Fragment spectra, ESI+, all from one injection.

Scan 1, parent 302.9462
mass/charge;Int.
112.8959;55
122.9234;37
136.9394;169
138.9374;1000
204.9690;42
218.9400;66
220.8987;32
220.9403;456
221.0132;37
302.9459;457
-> Reads as inorganic or metal-containing ion. RT = 0.4 min

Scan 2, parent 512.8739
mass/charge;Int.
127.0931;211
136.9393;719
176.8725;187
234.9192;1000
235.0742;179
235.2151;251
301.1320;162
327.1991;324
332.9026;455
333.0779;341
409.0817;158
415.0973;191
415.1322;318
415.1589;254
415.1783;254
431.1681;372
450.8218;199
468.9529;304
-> Reads as inorganic or metal-containing ion. A better scan would help confirm this. RT = 0.4 min

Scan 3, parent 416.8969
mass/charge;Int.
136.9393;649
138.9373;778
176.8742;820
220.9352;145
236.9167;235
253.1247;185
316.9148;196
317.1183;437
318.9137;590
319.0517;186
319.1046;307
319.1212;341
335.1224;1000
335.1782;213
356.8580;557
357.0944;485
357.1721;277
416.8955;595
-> Reads as inorganic or metal-containing ion. A better scan would help confirm this. RT = 0.4 min

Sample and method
Species: Mus musculus
Sample metadata: method: QTOF positive mode; treatment: adipocyte conditioned medium, BSA; genotype: wild type; material: macrophages
Project: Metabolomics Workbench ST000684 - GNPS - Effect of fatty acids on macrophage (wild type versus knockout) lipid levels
